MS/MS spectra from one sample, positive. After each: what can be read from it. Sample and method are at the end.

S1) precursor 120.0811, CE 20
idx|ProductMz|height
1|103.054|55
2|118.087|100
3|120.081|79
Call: The ion is C8H10N+. This scan alone may not settle the call. tR 527 s.

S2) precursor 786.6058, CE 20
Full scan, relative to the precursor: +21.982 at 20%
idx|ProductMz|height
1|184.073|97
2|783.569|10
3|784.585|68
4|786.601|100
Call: Ion formula probably C44H85NO8P+. Class: Glycerophospholipids. This scan alone may not settle the call. tR 528 s.
Peak formulas, by exact mass: 184.073 C5H15NO4P+; 786.601 precursor

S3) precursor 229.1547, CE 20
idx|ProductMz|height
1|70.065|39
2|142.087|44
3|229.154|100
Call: Ion formula probably C11H21N2O3+. Class: Carboxylic acids and derivatives. tR 531 s.
Peak formulas, by exact mass: 70.065 C4H8N+; 142.087 C7H12NO2+; 229.154 precursor

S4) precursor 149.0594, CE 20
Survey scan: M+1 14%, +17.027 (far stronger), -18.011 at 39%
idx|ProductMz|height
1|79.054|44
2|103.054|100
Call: The ion is C9H9O2+. tR 532 s.
Peak formulas, by exact mass: 79.054 C6H7+; 103.054 C8H7+
Possible structures (probability): 3-Isochromanone, O=C1Cc2ccccc2CO1 as [M+H]+ 0.07; Tropic acid, O=C(O)C(CO)c1ccccc1 as [M+H-H2O]+ 0.05; 3-phenyllactic acid, O=C(O)C(O)Cc1ccccc1 as [M+H-H2O]+ 0.05; something else 0.83

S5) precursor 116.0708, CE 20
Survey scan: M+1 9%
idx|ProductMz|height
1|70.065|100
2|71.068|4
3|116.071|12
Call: [M+H]+ of C5H9NO2; probably Proline, O=C(O)C1CCCN1 or a near isomer. Class: Carboxylic acids and derivatives. tR 535 s.
Peak formulas, by exact mass: 70.065 C4H8N+; 116.071 precursor
Possible structures for C5H9NO2 [M+H]+ (probability): Proline, O=C(O)C1CCCN1 0.23; something else 0.77

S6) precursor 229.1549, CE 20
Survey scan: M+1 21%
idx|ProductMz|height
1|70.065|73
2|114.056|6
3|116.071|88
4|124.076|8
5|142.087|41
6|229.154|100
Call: C11H21N2O3+; most likely C11H20N2O3 as [M+H]+. No structure assigned. Class: Carboxylic acids and derivatives. tR 536 s.
Peak formulas, by exact mass: 70.065 C4H8N+; 114.056 C5H8NO2+; 116.071 C5H10NO2+; 124.076 C7H10NO+; 142.087 C7H12NO2+; 229.154 precursor

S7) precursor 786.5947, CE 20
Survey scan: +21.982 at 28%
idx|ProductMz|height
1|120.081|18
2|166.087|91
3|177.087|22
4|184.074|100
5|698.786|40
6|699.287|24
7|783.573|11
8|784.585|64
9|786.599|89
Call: The ion is C44H85NO8P+. Class: Glycerophospholipids. This scan alone may not settle the call. tR 537 s.
Peak formulas, by exact mass: 120.081 C8H10N+; 166.087 C9H12NO2+; 184.074 C5H15NO4P+; 786.599 precursor

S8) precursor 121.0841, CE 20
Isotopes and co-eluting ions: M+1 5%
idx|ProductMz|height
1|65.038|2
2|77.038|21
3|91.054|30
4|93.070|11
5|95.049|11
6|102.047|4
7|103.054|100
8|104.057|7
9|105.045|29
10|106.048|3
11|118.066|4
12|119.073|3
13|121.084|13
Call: Ion formula probably C8H10N+. The selected precursor is its M+1 isotope peak. tR 538 s.

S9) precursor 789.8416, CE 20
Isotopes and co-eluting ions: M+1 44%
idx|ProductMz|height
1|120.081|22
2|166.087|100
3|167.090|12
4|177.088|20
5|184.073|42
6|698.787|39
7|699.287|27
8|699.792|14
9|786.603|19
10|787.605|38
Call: Likely multiply charged ion. Another ion of the same compound would help confirm this. tR 539 s.

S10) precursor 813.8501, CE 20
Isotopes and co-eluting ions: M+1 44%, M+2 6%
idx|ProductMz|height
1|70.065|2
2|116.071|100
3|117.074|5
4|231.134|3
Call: Likely multiply charged ion. Another ion of the same compound would help confirm this. tR 544 s.

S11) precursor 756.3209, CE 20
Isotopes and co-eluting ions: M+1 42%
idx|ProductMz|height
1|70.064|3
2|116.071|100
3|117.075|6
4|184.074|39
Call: Likely multiply charged ion. Another ion of the same compound would help confirm this. tR 545 s.

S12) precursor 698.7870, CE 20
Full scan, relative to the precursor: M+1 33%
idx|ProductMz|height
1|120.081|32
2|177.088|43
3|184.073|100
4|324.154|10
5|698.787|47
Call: Likely multiply charged ion. Another ion of the same compound would help confirm this. tR 547 s.

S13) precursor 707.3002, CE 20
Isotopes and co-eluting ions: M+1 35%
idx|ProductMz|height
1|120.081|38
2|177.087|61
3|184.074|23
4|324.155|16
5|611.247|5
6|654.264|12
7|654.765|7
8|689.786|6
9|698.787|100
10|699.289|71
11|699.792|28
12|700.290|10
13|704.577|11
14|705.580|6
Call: Likely multiply charged ion. Another ion of the same compound would help confirm this. tR 547 s.

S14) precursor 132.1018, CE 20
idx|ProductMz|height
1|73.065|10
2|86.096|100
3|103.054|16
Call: C6H14NO2+; most likely C6H13NO2 as [M+H]+. No structure assigned. Class: Carboxylic acids and derivatives. tR 547 s.
Peak formulas, by exact mass: 73.065 C4H9O+; 86.096 C5H12N+
Possible structures for C6H13NO2 [M+H]+ (probability): Isoleucine, CCC(C)C(N)C(=O)O 0.27; Leucine, CC(C)CC(N)C(=O)O 0.07; 3-aminopentan-3-yl formate, CCC(N)(CC)OC=O 0.04; something else 0.62

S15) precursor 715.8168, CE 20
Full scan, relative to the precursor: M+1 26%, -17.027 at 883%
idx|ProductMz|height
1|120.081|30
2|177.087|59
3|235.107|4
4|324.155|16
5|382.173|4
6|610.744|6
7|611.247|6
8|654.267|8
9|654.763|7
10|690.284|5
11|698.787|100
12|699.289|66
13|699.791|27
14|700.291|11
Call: Likely multiply charged ion. Another ion of the same compound would help confirm this. tR 550 s.

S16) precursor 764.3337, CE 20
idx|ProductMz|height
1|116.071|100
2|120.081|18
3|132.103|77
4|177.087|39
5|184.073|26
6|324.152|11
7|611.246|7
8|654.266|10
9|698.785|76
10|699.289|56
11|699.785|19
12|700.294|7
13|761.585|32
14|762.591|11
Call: Likely multiply charged ion. Another ion of the same compound would help confirm this. The spectrum may be mixed. tR 553 s.

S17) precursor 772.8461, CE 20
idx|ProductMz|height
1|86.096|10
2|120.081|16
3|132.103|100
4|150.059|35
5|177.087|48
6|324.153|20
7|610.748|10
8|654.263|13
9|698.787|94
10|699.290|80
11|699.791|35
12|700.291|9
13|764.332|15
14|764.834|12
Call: Likely multiply charged ion. Another ion of the same compound would help confirm this. tR 554 s.

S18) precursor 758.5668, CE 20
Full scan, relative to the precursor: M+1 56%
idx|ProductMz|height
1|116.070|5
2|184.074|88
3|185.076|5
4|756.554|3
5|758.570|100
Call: Ion formula probably C42H81NO8P+. tR 555 s.
Peak formulas, by exact mass: 116.070 C5H10NO2+; 184.074 C5H15NO4P+; 758.570 precursor

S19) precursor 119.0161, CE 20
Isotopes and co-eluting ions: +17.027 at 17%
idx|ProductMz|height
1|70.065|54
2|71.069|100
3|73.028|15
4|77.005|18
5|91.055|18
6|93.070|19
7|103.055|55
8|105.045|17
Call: Losses from the precursor: C2H2O to 77.005. Fragments with one fitting formula: 73.028 C3H5O2+. No formula scored well. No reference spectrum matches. tR 555 s.

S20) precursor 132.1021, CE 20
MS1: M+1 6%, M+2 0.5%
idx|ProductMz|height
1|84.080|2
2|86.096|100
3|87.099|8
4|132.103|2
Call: [M+H]+ of C6H13NO2; a weak lead is Leucine, CC(C)CC(N)C(=O)O or something close to it. Class: Carboxylic acids and derivatives. tR 555 s.
Peak formulas, by exact mass: 86.096 C5H12N+; 132.103 precursor
Possible structures for C6H13NO2 [M+H]+ (probability): Leucine, CC(C)CC(N)C(=O)O 0.56; Isoleucine, CCC(C)C(N)C(=O)O 0.08; something else 0.36

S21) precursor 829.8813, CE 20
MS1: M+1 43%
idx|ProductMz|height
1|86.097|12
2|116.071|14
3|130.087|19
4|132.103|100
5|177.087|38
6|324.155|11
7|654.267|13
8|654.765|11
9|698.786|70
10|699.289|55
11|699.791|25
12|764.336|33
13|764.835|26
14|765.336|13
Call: Likely multiply charged ion. Another ion of the same compound would help confirm this. tR 556 s.

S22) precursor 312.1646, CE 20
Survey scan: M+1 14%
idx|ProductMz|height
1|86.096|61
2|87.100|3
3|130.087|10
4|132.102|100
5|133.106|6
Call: Losses from the precursor: C6H12O6 to 132.102. Fragments with one fitting formula: 86.096 C5H12N+. Often a marker: 86.096 (leucine or isoleucine immonium); isomers are possible. Tentative formulas, best first: C12H26NO8+ (83% of fragment height); C16H26NO3S+ (93% of fragment height). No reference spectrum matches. tR 557 s.

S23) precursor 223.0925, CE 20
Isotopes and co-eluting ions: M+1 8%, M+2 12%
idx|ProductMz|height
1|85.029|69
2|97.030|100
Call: Tentatively NC(=O)NC1OC(CO)C(O)C(O)C1O (C7H14N2O6, [M+H]+). Class: Organooxygen compounds. This scan alone may not settle the call. tR 559 s.
Peak formulas, by exact mass: 85.029 C4H5O2+; 97.030 C5H5O2+
Possible structures for C7H14N2O6 [M+H]+ (probability): NC(=O)NC1OC(CO)C(O)C(O)C1O 0.60; something else 0.40

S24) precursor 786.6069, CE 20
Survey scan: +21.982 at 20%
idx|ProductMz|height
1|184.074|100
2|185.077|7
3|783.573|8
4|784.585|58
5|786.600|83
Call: Ion formula probably C44H85NO8P+. This scan alone may not settle the call. tR 560 s.
Peak formulas, by exact mass: 184.074 C5H15NO4P+; 786.600 precursor

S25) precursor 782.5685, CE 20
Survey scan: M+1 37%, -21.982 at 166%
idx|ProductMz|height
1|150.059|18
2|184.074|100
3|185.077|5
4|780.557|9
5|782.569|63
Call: C44H81NO8P+; most likely C44H80NO8P as [M+H]+. No structure assigned. Class: Glycerophospholipids. tR 560 s.
Peak formulas, by exact mass: 184.074 C5H15NO4P+; 782.569 precursor

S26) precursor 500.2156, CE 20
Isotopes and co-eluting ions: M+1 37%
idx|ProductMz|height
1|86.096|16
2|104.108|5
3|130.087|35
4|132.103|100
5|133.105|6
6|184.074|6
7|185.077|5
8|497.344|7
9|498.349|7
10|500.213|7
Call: Fragments with one fitting formula: 104.108 C5H14NO+, 86.096 C5H12N+. No formula scored well. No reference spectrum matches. tR 560 s.

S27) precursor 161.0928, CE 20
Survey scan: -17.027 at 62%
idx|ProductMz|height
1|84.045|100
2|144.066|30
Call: Tentatively Methyl 2,5-diamino-5-oxopentanoate, COC(=O)C(N)CCC(N)=O (C6H12N2O3, [M+H]+). Class: Carboxylic acids and derivatives. tR 563 s.
Peak formulas, by exact mass: 84.045 C4H6NO+; 144.066 C6H10NO3+
Possible structures for C6H12N2O3 [M+H]+ (probability): Methyl 2,5-diamino-5-oxopentanoate, COC(=O)C(N)CCC(N)=O 0.63; something else 0.37

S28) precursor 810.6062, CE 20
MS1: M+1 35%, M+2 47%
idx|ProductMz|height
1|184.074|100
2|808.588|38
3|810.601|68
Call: Ion formula probably C46H85NO8P+. tR 564 s.
Peak formulas, by exact mass: 184.074 C5H15NO4P+; 810.601 precursor

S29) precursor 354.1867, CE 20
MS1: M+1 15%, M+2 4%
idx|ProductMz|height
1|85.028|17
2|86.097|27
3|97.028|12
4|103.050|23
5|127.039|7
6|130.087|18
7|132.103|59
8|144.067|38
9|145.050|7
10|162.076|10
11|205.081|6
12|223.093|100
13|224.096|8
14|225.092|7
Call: Fragments with one fitting formula: 86.097 C5H12N+. Often a marker: 86.097 (leucine or isoleucine immonium); isomers are possible. Tentative formulas, best first: C13H28N3O8+ (87% of fragment height). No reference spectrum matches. tR 565 s.

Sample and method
Organism: Homo sapiens
Mass spectrometer: Bruker Impact II QqTOF
Run details: clinical group: compensated NAFLD-related cirrhosis; method: HILIC; SeQuant ZIC-pHILIC Column; Bruker Impact II QqTOF; material: serum; chromatography: HILIC; SeQuant ZIC-pHILIC Column
Title: Cirrhosis-related metabolomics study
